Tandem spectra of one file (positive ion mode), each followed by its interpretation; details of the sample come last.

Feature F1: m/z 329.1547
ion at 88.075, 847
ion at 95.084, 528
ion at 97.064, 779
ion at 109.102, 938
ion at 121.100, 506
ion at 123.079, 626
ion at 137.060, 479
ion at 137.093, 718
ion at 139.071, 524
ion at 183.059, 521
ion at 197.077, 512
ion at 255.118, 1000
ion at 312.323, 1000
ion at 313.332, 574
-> Low-mass fragments fit 109.102 C8H13+, 88.075 C4H10NO+. Formula: undetermined. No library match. Retention 7.1 min.

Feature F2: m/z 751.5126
ion at 97.064, 15 (C6H9O+)
ion at 99.045, 15 (C5H7O2+)
ion at 123.041, 39
ion at 123.079, 18
ion at 137.056, 25
ion at 179.067, 14
ion at 181.082, 26
ion at 195.101, 19
ion at 197.080, 23
ion at 209.076, 18
ion at 237.108, 20
ion at 255.119, 19
ion at 419.235, 16
ion at 751.516, 1000 (precursor)
-> Tentative composition C37H76NaO13+. Another ion of the same compound would help confirm this. Retention 7.6 min.

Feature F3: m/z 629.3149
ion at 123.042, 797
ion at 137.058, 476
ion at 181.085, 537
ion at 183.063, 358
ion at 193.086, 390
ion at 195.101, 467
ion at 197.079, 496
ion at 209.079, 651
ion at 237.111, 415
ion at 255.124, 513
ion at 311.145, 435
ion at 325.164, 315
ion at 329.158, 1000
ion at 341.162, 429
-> Tentative formulas, best first: C29H50NaO13+ 0.12. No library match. Retention 9.9 min.

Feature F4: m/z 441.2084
ion at 95.085, 217 (C7H11+)
ion at 123.041, 1000
ion at 123.080, 441
ion at 137.056, 282
ion at 177.091, 233
ion at 181.083, 313
ion at 183.062, 218
ion at 197.078, 289
ion at 209.078, 310
ion at 223.097, 221 (C12H15O4+)
ion at 237.111, 407
ion at 251.123, 429
ion at 255.120, 327
ion at 439.226, 224
-> Likely formula C20H34O9 ([M+Na]+, ion C20H34NaO9+). Retention 8.0 min.

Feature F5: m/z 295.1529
ion at 95.087, 164 (C7H11+)
ion at 107.088, 169
ion at 121.102, 179 (C9H13+)
ion at 123.040, 164
ion at 123.082, 458
ion at 137.098, 207 (C9H13O+)
ion at 179.068, 850
ion at 195.100, 245
ion at 207.102, 240 (C12H15O3+)
ion at 223.093, 182 (C10H16NaO4+)
ion at 235.095, 186 (C11H16NaO4+)
ion at 237.110, 1000
ion at 293.138, 303
ion at 295.152, 440 (precursor)
-> Tentative composition C14H24NaO5+. This scan alone may not settle the call. Retention 10.1 min.

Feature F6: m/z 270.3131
ion at 85.100, 10
ion at 102.126, 27 (C6H16N+)
ion at 119.084, 8
ion at 123.078, 20
ion at 137.092, 10
ion at 149.094, 8
ion at 175.025, 10
ion at 184.203, 22
ion at 186.220, 369 (C12H28N+)
ion at 187.224, 28
ion at 270.313, 1000 (precursor)
-> Ion formula C18H40N+; adduct and structure open. Likely class: Organonitrogen compounds. This scan alone may not settle the call. Retention 6.7 min.

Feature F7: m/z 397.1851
ion at 107.086, 256 (C8H11+)
ion at 123.041, 702
ion at 123.082, 534
ion at 179.068, 334
ion at 179.106, 238
ion at 181.084, 266
ion at 183.062, 225
ion at 193.084, 420
ion at 207.100, 275
ion at 209.078, 1000
ion at 223.096, 242
ion at 237.112, 331
ion at 267.121, 529
ion at 395.203, 325
-> Likely formula C18H30O8 ([M+Na]+, ion C18H30NaO8+). This scan alone may not settle the call. Retention 10.1 min.

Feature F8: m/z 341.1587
ion at 97.067, 207
ion at 109.103, 352 (C8H13+)
ion at 111.044, 212 (C6H7O2+)
ion at 121.101, 228 (C9H13+)
ion at 123.043, 182
ion at 123.081, 429
ion at 133.102, 168 (C10H13+)
ion at 137.097, 239 (C9H13O+)
ion at 139.076, 209 (C8H11O2+)
ion at 181.085, 271
ion at 183.063, 479
ion at 209.079, 1000
ion at 255.122, 174
ion at 341.156, 259 (precursor)
-> Likely formula C15H26O7 ([M+Na]+, ion C15H26NaO7+). This scan alone may not settle the call. Retention 9.9 min.

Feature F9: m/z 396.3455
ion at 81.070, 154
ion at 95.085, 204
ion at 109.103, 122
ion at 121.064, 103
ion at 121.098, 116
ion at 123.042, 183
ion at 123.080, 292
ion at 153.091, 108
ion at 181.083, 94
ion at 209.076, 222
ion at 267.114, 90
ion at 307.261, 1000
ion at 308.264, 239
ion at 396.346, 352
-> Low-mass fragments fit 81.070 C6H9+. Tentative formulas, best first: C24H46NO3+ 0.42. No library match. Retention 7.3 min.

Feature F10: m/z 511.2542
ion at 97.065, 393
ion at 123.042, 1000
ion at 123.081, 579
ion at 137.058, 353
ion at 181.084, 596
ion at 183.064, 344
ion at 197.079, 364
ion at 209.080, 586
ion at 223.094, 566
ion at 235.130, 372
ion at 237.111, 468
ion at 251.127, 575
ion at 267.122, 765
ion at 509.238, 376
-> Formula: undetermined. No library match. Retention 10.1 min.

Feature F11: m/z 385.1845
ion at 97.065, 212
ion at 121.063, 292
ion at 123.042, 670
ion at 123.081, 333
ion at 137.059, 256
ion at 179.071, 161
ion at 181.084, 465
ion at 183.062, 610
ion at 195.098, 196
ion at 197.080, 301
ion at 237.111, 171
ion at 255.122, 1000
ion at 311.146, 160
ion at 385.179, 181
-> Formula: undetermined. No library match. Retention 10.3 min.

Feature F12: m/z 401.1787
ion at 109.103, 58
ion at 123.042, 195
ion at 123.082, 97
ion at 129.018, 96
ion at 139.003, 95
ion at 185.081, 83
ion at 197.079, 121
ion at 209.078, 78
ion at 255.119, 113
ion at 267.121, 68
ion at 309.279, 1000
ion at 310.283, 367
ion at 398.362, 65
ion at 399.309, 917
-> Low-mass fragments fit 109.103 C8H13+. Formula: undetermined. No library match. Retention 7.9 min.

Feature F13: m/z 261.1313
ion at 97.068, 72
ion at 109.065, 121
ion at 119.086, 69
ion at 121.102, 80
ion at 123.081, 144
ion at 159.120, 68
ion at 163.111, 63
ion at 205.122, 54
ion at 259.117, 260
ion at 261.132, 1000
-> Tentative formulas, best first: C16H21OS+ 0.83; C12H21O6+ 0.16. Under C16H21OS+: fragments: 163.111 C11H15O+, 121.102 C9H13+, 119.086 C9H11+, 109.065 C7H9O+. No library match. Retention 9.6 min.

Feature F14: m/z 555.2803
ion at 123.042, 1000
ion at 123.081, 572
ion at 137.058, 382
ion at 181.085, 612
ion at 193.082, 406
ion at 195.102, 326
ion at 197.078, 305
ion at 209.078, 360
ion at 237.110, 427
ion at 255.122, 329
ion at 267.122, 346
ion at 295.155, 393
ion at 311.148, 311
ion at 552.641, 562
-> Formula: undetermined. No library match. Retention 9.8 min.

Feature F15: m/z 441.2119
ion at 109.102, 344 (C8H13+)
ion at 123.043, 1000
ion at 123.081, 436
ion at 124.087, 338
ion at 137.058, 385
ion at 181.084, 616
ion at 193.084, 319
ion at 195.101, 406
ion at 197.081, 358
ion at 209.081, 494
ion at 235.130, 359
ion at 237.110, 936
ion at 251.125, 351
ion at 255.123, 433
-> Tentative composition C20H34NaO9+. This scan alone may not settle the call. Retention 10.2 min.

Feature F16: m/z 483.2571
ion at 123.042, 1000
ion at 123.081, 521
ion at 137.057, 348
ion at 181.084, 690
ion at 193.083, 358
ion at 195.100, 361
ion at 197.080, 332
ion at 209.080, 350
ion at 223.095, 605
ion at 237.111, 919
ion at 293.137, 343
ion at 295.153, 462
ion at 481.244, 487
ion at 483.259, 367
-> Tentative formulas, best first: C23H40NaO9+ 0.15. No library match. Retention 10.2 min.

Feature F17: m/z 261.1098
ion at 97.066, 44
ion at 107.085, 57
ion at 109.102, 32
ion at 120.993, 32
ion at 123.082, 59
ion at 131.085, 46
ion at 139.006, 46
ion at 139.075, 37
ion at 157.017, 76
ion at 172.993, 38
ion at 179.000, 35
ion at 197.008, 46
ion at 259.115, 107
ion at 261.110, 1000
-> Tentative composition C13H18NaO4+. This scan alone may not settle the call. Retention 5.1 min.

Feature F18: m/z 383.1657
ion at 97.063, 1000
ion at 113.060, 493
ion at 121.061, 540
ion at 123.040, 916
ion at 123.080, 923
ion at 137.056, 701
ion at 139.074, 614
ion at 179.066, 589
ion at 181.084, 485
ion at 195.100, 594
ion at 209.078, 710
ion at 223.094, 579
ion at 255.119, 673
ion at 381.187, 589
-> Tentative composition C19H27O8+. This scan alone may not settle the call. Much of the strong signal is not assigned to this ion. Retention 7.3 min.

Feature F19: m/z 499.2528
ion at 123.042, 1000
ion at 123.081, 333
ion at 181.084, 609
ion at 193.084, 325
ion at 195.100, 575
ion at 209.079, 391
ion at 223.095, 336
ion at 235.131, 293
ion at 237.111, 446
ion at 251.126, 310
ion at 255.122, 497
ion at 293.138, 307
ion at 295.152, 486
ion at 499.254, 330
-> Tentative formulas, best first: C23H40NaO10+ 0.11. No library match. Retention 10.2 min.

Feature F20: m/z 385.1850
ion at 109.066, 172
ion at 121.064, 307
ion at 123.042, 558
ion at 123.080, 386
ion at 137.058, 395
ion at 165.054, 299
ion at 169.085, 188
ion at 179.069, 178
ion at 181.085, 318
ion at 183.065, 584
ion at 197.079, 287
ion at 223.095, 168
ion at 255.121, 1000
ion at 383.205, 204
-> Tentative formulas, best first: C19H29O8+ 0.65. If right, neutral C19H28O8, [M+H]+. Under C19H29O8+: fragments: 223.095 C12H15O4+, 169.085 C9H13O3+, 165.054 C9H9O3+, 109.066 C7H9O+. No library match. Retention 9.8 min.

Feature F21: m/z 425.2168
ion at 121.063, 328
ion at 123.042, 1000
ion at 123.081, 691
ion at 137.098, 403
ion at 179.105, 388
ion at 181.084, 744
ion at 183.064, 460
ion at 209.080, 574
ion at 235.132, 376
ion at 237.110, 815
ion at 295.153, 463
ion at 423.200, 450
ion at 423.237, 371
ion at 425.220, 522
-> Likely formula C20H34O8 ([M+Na]+, ion C20H34NaO8+). This scan alone may not settle the call. Retention 9.9 min.

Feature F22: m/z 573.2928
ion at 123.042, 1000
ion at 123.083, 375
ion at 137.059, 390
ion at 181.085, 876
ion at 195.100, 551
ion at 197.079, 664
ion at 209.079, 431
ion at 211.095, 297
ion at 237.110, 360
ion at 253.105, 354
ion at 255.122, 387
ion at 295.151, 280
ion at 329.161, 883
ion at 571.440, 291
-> Formula: undetermined. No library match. Retention 9.2 min.

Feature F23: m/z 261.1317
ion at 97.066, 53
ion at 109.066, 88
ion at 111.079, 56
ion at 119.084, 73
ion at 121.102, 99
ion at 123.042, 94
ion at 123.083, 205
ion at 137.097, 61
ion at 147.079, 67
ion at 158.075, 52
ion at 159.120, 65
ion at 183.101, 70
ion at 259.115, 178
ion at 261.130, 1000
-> Low-mass fragments fit 121.102 C9H13+, 97.066 C6H9O+. Formula: undetermined. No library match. Retention 10.1 min.

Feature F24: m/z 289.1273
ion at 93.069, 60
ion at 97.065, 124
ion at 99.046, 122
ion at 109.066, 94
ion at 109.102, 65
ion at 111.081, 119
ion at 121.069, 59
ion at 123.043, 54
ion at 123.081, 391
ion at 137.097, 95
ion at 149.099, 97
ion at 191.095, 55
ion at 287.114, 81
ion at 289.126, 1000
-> Low-mass fragments fit 109.102 C8H13+, 109.066 C7H9O+, 99.046 C5H7O2+. Tentative formulas, best first: C14H25O2S2+ 0.19; C17H21O2S+ 0.16. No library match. Retention 10.1 min.

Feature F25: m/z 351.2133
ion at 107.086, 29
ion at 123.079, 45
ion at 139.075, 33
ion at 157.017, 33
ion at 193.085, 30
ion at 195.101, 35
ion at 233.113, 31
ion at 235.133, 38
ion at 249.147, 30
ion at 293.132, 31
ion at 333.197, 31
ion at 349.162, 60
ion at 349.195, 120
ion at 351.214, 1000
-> Tentative composition C20H31O5+. This scan alone may not settle the call. Retention 4.7 min.

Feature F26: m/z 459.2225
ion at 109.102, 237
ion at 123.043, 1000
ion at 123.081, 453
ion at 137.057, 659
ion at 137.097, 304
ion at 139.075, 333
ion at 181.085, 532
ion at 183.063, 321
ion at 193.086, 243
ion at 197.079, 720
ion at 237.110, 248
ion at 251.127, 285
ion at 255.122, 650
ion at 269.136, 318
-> Probably not a sample metabolite as such: magnesium adduct ion, MgC16H38N3O8Cl+. Retention 10.1 min.

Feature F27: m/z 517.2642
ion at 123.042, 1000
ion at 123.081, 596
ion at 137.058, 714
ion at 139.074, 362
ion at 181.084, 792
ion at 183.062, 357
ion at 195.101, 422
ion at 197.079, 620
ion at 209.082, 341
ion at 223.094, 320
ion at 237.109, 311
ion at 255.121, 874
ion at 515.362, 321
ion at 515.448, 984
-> Formula: undetermined. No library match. Retention 10.3 min.

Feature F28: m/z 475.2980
ion at 97.065, 195 (C6H9O+)
ion at 123.041, 285
ion at 137.058, 162
ion at 197.078, 185
ion at 209.078, 179
ion at 251.047, 1000
ion at 252.052, 223
ion at 255.119, 207
ion at 267.121, 178
ion at 307.112, 790 (C16H20O4P+)
ion at 308.117, 153
ion at 363.174, 576 (C20H28O4P+)
ion at 364.177, 269
ion at 473.325, 166
-> Tentative composition C28H44O4P+. Likely class: Organic phosphoric acids and derivatives. Retention 8.4 min.
Chance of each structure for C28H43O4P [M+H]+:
  CC(C)(C)CC(C)(C)c1ccc(OP(=O)(O)Oc2ccc(C(C)(C)CC(C)(C)C)cc2)cc1, p=0.32
  bis(4-tert-butylphenyl) 2-ethylhexyl phosphate, CCCCC(CC)COP(=O)(Oc1ccc(C(C)(C)C)cc1)Oc1ccc(C(C)(C)C)cc1, p=0.09
  bis(2,4-ditert-butylphenyl) hydrogen phosphate, CC(C)(C)c1ccc(OP(=O)(O)Oc2ccc(C(C)(C)C)cc2C(C)(C)C)c(C(C)(C)C)c1, p=0.04
  none of these, p=0.55

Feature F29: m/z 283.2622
ion at 69.070, 587 (C5H9+)
ion at 81.070, 359 (C6H9+)
ion at 83.086, 604 (C6H11+)
ion at 93.070, 904 (C7H9+)
ion at 95.085, 924 (C7H11+)
ion at 97.064, 726 (C6H9O+)
ion at 97.102, 606 (C7H13+)
ion at 107.085, 908 (C8H11+)
ion at 109.101, 475 (C8H13+)
ion at 111.080, 409 (C7H11O+)
ion at 121.100, 854 (C9H13+)
ion at 123.081, 372
ion at 135.115, 1000
ion at 149.132, 732 (C11H17+)
-> Likely formula C18H34O2 ([M+H]+, ion C18H35O2+). Retention 7.6 min.

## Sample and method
Organism: Homo sapiens
MS platform: maXis
Study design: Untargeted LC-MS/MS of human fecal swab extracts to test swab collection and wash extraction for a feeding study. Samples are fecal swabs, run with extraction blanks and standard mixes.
Material: feces (swab extract)
Method: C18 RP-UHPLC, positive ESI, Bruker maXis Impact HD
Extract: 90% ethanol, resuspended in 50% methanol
Data set: feeding study
Accession: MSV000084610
